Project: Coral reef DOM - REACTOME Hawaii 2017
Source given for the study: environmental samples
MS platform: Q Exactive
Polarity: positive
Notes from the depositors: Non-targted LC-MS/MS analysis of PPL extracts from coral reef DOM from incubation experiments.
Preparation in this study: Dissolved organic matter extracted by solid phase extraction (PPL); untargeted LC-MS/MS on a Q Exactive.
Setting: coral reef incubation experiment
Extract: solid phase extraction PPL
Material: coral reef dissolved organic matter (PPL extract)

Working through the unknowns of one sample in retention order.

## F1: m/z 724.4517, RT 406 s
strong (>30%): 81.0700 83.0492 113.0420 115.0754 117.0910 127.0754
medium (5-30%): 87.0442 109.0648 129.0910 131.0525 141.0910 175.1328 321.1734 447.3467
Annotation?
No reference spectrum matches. No confident formula. Fragments with one fitting formula: 141.0910 C8H13O2+, 129.0910 C7H13O2+, 127.0754 C7H11O2+, 117.0910 C6H13O2+, 115.0754 C6H11O2+, 109.0648 C7H9O+, 87.0442 C4H7O2+, 83.0492 C5H7O+, 81.0700 C6H9+.

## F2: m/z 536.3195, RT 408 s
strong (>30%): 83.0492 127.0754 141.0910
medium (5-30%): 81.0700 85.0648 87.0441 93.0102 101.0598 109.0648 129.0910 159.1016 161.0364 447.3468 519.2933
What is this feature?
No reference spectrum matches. No confident formula. Fragments with one fitting formula: 159.1016 C8H15O3+, 141.0910 C8H13O2+, 129.0910 C7H13O2+, 127.0754 C7H11O2+, 109.0648 C7H9O+, 101.0598 C5H9O2+, 87.0441 C4H7O2+, 85.0648 C5H9O+, 83.0492 C5H7O+, 81.0700 C6H9+.

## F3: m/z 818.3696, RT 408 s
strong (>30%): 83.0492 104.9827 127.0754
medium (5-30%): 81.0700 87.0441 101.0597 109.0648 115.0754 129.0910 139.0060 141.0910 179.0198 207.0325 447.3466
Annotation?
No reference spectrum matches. No confident formula. Fragments with one fitting formula: 141.0910 C8H13O2+, 129.0910 C7H13O2+, 127.0754 C7H11O2+, 115.0754 C6H11O2+, 109.0648 C7H9O+, 101.0597 C5H9O2+, 87.0441 C4H7O2+, 83.0492 C5H7O+, 81.0700 C6H9+.

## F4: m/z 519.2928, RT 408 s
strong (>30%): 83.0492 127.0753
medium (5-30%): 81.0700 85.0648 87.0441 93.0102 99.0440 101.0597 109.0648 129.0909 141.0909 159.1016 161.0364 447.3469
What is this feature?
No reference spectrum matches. No confident formula. Fragments with one fitting formula: 159.1016 C8H15O3+, 141.0909 C8H13O2+, 129.0909 C7H13O2+, 127.0753 C7H11O2+, 109.0648 C7H9O+, 101.0597 C5H9O2+, 99.0440 C5H7O2+, 87.0441 C4H7O2+, 85.0648 C5H9O+, 83.0492 C5H7O+, 81.0700 C6H9+.

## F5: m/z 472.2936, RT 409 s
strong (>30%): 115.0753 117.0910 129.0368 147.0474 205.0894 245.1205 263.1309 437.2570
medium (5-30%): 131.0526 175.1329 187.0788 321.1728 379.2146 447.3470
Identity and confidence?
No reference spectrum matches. No confident formula. Fragments with one fitting formula: 117.0910 C6H13O2+, 115.0753 C6H11O2+.

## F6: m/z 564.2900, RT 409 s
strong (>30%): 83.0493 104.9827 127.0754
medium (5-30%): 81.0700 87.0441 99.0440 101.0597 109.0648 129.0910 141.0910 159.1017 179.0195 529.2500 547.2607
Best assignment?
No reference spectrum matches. No confident formula. Fragments with one fitting formula: 159.1017 C8H15O3+, 141.0910 C8H13O2+, 129.0910 C7H13O2+, 127.0754 C7H11O2+, 109.0648 C7H9O+, 101.0597 C5H9O2+, 99.0440 C5H7O2+, 87.0441 C4H7O2+, 83.0493 C5H7O+, 81.0700 C6H9+.

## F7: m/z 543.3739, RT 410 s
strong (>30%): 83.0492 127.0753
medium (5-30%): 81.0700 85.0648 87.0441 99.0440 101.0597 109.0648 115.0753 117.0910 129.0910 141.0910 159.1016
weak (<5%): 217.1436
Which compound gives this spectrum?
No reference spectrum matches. No confident formula. Fragments with one fitting formula: 159.1016 C8H15O3+, 141.0910 C8H13O2+, 129.0910 C7H13O2+, 127.0753 C7H11O2+, 117.0910 C6H13O2+, 115.0753 C6H11O2+, 109.0648 C7H9O+, 101.0597 C5H9O2+, 99.0440 C5H7O2+, 87.0441 C4H7O2+, 85.0648 C5H9O+, 83.0492 C5H7O+, 81.0700 C6H9+.

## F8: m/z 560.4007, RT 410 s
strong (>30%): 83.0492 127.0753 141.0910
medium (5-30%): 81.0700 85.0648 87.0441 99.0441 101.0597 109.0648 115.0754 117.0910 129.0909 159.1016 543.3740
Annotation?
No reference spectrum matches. No confident formula. Fragments with one fitting formula: 159.1016 C8H15O3+, 141.0910 C8H13O2+, 129.0909 C7H13O2+, 127.0753 C7H11O2+, 117.0910 C6H13O2+, 115.0754 C6H11O2+, 109.0648 C7H9O+, 101.0597 C5H9O2+, 99.0441 C5H7O2+, 87.0441 C4H7O2+, 85.0648 C5H9O+, 83.0492 C5H7O+, 81.0700 C6H9+.

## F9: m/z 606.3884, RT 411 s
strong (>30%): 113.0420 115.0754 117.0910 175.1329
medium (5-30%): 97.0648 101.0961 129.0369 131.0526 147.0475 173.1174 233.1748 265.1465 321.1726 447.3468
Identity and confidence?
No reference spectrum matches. No confident formula. Fragments with one fitting formula: 173.1174 C9H17O3+, 117.0910 C6H13O2+, 115.0754 C6H11O2+, 101.0961 C6H13O+, 97.0648 C6H9O+.

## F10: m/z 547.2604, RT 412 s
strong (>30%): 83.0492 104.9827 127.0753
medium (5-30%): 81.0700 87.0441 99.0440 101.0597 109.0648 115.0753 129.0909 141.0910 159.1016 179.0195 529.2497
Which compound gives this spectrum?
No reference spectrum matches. No confident formula. Fragments with one fitting formula: 159.1016 C8H15O3+, 141.0910 C8H13O2+, 129.0909 C7H13O2+, 127.0753 C7H11O2+, 115.0753 C6H11O2+, 109.0648 C7H9O+, 101.0597 C5H9O2+, 99.0440 C5H7O2+, 87.0441 C4H7O2+, 83.0492 C5H7O+, 81.0700 C6H9+.

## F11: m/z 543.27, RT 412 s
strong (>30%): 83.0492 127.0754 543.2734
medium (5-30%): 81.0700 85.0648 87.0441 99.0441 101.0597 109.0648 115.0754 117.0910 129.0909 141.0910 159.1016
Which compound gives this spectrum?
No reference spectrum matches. No confident formula. Fragments with one fitting formula: 159.1016 C8H15O3+, 141.0910 C8H13O2+, 129.0909 C7H13O2+, 127.0754 C7H11O2+, 117.0910 C6H13O2+, 115.0754 C6H11O2+, 109.0648 C7H9O+, 101.0597 C5H9O2+, 99.0441 C5H7O2+, 87.0441 C4H7O2+, 85.0648 C5H9O+, 83.0492 C5H7O+, 81.0700 C6H9+.

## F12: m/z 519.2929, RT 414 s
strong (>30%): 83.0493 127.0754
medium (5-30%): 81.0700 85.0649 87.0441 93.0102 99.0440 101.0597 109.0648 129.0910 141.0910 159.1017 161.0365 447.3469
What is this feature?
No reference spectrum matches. No confident formula. Fragments with one fitting formula: 159.1017 C8H15O3+, 141.0910 C8H13O2+, 129.0910 C7H13O2+, 127.0754 C7H11O2+, 109.0648 C7H9O+, 101.0597 C5H9O2+, 99.0440 C5H7O2+, 87.0441 C4H7O2+, 85.0649 C5H9O+, 83.0493 C5H7O+, 81.0700 C6H9+.

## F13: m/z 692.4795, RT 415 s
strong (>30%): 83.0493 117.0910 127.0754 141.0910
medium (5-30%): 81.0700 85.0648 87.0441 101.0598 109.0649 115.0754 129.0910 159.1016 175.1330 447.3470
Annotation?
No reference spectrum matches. No confident formula. Fragments with one fitting formula: 159.1016 C8H15O3+, 141.0910 C8H13O2+, 129.0910 C7H13O2+, 127.0754 C7H11O2+, 117.0910 C6H13O2+, 115.0754 C6H11O2+, 109.0649 C7H9O+, 101.0598 C5H9O2+, 87.0441 C4H7O2+, 85.0648 C5H9O+, 83.0493 C5H7O+, 81.0700 C6H9+.

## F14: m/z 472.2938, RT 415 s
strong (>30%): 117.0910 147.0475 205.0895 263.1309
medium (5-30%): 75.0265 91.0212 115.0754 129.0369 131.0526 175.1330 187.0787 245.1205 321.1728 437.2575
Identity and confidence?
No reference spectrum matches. No confident formula. Fragments with one fitting formula: 117.0910 C6H13O2+, 115.0754 C6H11O2+.

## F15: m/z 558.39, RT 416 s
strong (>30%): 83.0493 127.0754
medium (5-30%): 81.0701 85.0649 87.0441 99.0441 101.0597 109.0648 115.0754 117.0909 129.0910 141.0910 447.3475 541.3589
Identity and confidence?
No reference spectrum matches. No confident formula. Fragments with one fitting formula: 141.0910 C8H13O2+, 129.0910 C7H13O2+, 127.0754 C7H11O2+, 117.0909 C6H13O2+, 115.0754 C6H11O2+, 109.0648 C7H9O+, 101.0597 C5H9O2+, 99.0441 C5H7O2+, 87.0441 C4H7O2+, 85.0649 C5H9O+, 83.0493 C5H7O+, 81.0701 C6H9+.

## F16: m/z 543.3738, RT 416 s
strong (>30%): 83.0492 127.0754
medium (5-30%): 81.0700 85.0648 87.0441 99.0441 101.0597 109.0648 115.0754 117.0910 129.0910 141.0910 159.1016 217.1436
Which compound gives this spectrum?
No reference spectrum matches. No confident formula. Fragments with one fitting formula: 159.1016 C8H15O3+, 141.0910 C8H13O2+, 129.0910 C7H13O2+, 127.0754 C7H11O2+, 117.0910 C6H13O2+, 115.0754 C6H11O2+, 109.0648 C7H9O+, 101.0597 C5H9O2+, 99.0441 C5H7O2+, 87.0441 C4H7O2+, 85.0648 C5H9O+, 83.0492 C5H7O+, 81.0700 C6H9+.

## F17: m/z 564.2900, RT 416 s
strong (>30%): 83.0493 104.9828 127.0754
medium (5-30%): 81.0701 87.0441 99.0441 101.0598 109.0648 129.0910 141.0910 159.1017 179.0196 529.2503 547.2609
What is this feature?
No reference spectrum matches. No confident formula. Fragments with one fitting formula: 159.1017 C8H15O3+, 141.0910 C8H13O2+, 129.0910 C7H13O2+, 127.0754 C7H11O2+, 109.0648 C7H9O+, 101.0598 C5H9O2+, 99.0441 C5H7O2+, 87.0441 C4H7O2+, 83.0493 C5H7O+, 81.0701 C6H9+.

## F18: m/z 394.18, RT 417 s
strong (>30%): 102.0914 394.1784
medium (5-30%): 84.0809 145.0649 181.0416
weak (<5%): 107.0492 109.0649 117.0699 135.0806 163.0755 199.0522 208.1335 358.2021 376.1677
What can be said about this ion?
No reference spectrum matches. No confident formula. Fragments with one fitting formula: 117.0699 C9H9+, 107.0492 C7H7O+, 102.0914 C5H12NO+, 84.0809 C5H10N+. Possible markers: 84.0809 (lysine or pipecolate immonium).

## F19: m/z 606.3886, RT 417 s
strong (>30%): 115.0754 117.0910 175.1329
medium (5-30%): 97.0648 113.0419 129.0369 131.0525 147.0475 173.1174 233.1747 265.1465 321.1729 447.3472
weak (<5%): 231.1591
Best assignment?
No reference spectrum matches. No confident formula. Fragments with one fitting formula: 173.1174 C9H17O3+, 117.0910 C6H13O2+, 115.0754 C6H11O2+, 97.0648 C6H9O+.

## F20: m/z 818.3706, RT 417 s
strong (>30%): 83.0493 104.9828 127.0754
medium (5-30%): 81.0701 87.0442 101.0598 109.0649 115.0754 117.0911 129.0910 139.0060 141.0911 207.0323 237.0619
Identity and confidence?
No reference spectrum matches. No confident formula. Fragments with one fitting formula: 141.0911 C8H13O2+, 129.0910 C7H13O2+, 127.0754 C7H11O2+, 117.0911 C6H13O2+, 115.0754 C6H11O2+, 109.0649 C7H9O+, 101.0598 C5H9O2+, 87.0442 C4H7O2+, 83.0493 C5H7O+, 81.0701 C6H9+.

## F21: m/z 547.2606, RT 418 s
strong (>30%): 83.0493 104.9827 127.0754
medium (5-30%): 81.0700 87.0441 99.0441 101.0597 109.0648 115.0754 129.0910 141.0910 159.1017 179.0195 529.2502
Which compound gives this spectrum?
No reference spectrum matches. No confident formula. Fragments with one fitting formula: 159.1017 C8H15O3+, 141.0910 C8H13O2+, 129.0910 C7H13O2+, 127.0754 C7H11O2+, 115.0754 C6H11O2+, 109.0648 C7H9O+, 101.0597 C5H9O2+, 99.0441 C5H7O2+, 87.0441 C4H7O2+, 83.0493 C5H7O+, 81.0700 C6H9+.

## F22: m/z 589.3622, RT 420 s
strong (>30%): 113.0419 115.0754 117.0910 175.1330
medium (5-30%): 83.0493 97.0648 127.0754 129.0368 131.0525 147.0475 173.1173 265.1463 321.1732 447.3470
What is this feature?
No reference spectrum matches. No confident formula. Fragments with one fitting formula: 173.1173 C9H17O3+, 127.0754 C7H11O2+, 117.0910 C6H13O2+, 115.0754 C6H11O2+, 97.0648 C6H9O+, 83.0493 C5H7O+.

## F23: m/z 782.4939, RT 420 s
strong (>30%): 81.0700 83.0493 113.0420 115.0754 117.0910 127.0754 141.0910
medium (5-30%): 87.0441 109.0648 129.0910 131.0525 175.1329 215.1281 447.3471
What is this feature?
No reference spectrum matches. No confident formula. Fragments with one fitting formula: 141.0910 C8H13O2+, 129.0910 C7H13O2+, 127.0754 C7H11O2+, 117.0910 C6H13O2+, 115.0754 C6H11O2+, 109.0648 C7H9O+, 87.0441 C4H7O2+, 83.0493 C5H7O+, 81.0700 C6H9+.

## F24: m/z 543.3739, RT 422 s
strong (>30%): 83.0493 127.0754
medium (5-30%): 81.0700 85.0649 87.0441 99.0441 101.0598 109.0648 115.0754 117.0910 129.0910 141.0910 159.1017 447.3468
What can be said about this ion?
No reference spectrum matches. No confident formula. Fragments with one fitting formula: 159.1017 C8H15O3+, 141.0910 C8H13O2+, 129.0910 C7H13O2+, 127.0754 C7H11O2+, 117.0910 C6H13O2+, 115.0754 C6H11O2+, 109.0648 C7H9O+, 101.0598 C5H9O2+, 99.0441 C5H7O2+, 87.0441 C4H7O2+, 85.0649 C5H9O+, 83.0493 C5H7O+, 81.0700 C6H9+.

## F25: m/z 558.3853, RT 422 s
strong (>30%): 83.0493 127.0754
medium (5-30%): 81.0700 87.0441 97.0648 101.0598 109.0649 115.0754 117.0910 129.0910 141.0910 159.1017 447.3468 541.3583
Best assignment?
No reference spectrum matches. No confident formula. Fragments with one fitting formula: 159.1017 C8H15O3+, 141.0910 C8H13O2+, 129.0910 C7H13O2+, 127.0754 C7H11O2+, 117.0910 C6H13O2+, 115.0754 C6H11O2+, 109.0649 C7H9O+, 101.0598 C5H9O2+, 97.0648 C6H9O+, 87.0441 C4H7O2+, 83.0493 C5H7O+, 81.0700 C6H9+.

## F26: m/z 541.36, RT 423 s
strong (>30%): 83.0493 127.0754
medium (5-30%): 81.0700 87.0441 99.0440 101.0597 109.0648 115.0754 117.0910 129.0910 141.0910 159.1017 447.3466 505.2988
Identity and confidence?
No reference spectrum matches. No confident formula. Fragments with one fitting formula: 159.1017 C8H15O3+, 141.0910 C8H13O2+, 129.0910 C7H13O2+, 127.0754 C7H11O2+, 117.0910 C6H13O2+, 115.0754 C6H11O2+, 109.0648 C7H9O+, 101.0597 C5H9O2+, 99.0440 C5H7O2+, 87.0441 C4H7O2+, 83.0493 C5H7O+, 81.0700 C6H9+.

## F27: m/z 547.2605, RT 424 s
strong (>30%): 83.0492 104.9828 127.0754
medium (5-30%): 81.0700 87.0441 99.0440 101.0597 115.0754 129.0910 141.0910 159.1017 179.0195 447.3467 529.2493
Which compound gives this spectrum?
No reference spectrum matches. No confident formula. Fragments with one fitting formula: 159.1017 C8H15O3+, 141.0910 C8H13O2+, 129.0910 C7H13O2+, 127.0754 C7H11O2+, 115.0754 C6H11O2+, 101.0597 C5H9O2+, 99.0440 C5H7O2+, 87.0441 C4H7O2+, 83.0492 C5H7O+, 81.0700 C6H9+.

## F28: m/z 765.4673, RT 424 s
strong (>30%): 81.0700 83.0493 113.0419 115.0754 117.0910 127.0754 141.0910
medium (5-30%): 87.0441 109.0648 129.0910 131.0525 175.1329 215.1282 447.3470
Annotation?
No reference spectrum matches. No confident formula. Fragments with one fitting formula: 141.0910 C8H13O2+, 129.0910 C7H13O2+, 127.0754 C7H11O2+, 117.0910 C6H13O2+, 115.0754 C6H11O2+, 109.0648 C7H9O+, 87.0441 C4H7O2+, 83.0493 C5H7O+, 81.0700 C6H9+.

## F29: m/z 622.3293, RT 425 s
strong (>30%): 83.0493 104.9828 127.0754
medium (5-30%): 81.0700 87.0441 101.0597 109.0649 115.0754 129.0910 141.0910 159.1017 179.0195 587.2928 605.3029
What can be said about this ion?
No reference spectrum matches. No confident formula. Fragments with one fitting formula: 159.1017 C8H15O3+, 141.0910 C8H13O2+, 129.0910 C7H13O2+, 127.0754 C7H11O2+, 115.0754 C6H11O2+, 109.0649 C7H9O+, 101.0597 C5H9O2+, 87.0441 C4H7O2+, 83.0493 C5H7O+, 81.0700 C6H9+.
